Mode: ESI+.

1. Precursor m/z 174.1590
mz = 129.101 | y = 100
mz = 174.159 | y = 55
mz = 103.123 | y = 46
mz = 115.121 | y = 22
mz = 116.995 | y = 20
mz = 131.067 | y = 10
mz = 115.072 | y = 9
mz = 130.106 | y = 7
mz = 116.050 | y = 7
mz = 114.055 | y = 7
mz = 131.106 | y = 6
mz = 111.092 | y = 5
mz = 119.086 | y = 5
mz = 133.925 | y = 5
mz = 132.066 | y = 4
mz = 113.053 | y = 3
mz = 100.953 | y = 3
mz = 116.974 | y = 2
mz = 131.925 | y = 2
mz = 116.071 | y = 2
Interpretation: Precursor loses C2H7N to 129.101. Low-mass fragments fit 131.106 C7H15O2+. tR 1.5 min. CE 11.

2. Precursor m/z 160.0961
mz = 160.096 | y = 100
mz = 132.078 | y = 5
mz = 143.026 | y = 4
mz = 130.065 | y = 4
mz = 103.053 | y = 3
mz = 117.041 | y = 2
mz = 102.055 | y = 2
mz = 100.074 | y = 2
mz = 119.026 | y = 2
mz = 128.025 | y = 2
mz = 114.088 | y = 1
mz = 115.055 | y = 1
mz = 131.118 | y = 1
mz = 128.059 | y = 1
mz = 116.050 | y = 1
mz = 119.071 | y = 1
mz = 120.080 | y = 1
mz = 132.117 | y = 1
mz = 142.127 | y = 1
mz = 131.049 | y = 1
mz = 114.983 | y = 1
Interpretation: Composition C7H14NO3+; not identified further. tR 1.5 min. CE 10.

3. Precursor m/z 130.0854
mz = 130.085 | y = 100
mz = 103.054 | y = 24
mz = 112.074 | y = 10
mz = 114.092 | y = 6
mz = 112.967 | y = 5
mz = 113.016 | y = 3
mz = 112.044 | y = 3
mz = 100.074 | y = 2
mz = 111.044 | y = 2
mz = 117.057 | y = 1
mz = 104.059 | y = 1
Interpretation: Tentative composition C6H12NO2+. This scan alone may not settle the call. tR 1.5 min. CE 8.

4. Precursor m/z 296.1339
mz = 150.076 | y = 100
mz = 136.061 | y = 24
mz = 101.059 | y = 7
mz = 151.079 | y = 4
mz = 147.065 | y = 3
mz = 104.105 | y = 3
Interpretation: Main product ions: 150.076 C6H8N5+, 101.059 C5H9O2+. C12H18N5O4+; most likely C12H17N5O4 as [M+H]+. No structure assigned. Estimated probability 0.84. tR 1.6 min. CE 21.
Possible structures (probability): N(6),2'-O-dimethyladenosine, CNc1ncnc2c1ncn2C1OC(CO)C(O)C1OC as [M+H]+ (0.13); CNc1ncnc2c1ncn2C1OC(CO)C(OC)C1O as [M+H]+ (0.07); COC1C(O)C(CO)OC1[n+]1cn(C)c2c(N)ncnc21 as [M]+ (0.03); something else (0.77)

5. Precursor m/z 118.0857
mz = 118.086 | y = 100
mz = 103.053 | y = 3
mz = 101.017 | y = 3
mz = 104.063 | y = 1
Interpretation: Composition C5H12NO2+; not identified further. tR 1.7 min. CE 7.

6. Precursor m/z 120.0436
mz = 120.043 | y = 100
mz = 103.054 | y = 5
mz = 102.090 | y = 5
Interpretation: Composition C7H6NO+; not identified further. This ion alone may not settle the call. tR 1.7 min. CE 7.

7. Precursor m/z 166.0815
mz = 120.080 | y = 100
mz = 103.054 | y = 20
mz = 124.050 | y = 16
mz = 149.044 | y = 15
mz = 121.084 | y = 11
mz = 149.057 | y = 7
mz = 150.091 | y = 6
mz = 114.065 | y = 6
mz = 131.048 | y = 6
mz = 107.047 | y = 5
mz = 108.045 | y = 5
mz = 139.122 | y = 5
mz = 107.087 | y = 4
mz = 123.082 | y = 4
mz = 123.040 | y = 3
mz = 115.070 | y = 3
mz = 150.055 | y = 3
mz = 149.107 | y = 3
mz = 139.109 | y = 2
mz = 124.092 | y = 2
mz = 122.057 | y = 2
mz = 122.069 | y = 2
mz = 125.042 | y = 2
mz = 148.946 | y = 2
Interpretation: Low-mass fragments fit 114.065 C4H8N3O+. tR 1.7 min. CE 11.

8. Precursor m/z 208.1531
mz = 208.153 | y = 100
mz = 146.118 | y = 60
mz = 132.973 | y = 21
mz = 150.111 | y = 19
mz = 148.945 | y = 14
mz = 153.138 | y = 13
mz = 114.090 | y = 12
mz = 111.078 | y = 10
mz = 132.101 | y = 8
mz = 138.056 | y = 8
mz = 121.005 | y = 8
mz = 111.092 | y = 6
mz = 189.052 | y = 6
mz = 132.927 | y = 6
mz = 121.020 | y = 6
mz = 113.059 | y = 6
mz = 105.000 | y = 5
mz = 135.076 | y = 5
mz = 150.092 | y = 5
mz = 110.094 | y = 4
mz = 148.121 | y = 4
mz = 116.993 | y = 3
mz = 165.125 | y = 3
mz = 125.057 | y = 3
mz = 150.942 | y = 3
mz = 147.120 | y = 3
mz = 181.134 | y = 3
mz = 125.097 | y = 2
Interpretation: Fragments: 150.111 C6H16NO3+, 146.118 C7H16NO2+, 114.090 C6H12NO+. Tentative composition C9H22NO4+. Estimated probability 0.60. tR 2.0 min. CE 14.

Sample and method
Organism: Homo sapiens
Acquired on: Agilent 6550 QTOF
Clinical group: unexplained infertility
Method: RPLC positive mode
Material: follicular fluid
Sample: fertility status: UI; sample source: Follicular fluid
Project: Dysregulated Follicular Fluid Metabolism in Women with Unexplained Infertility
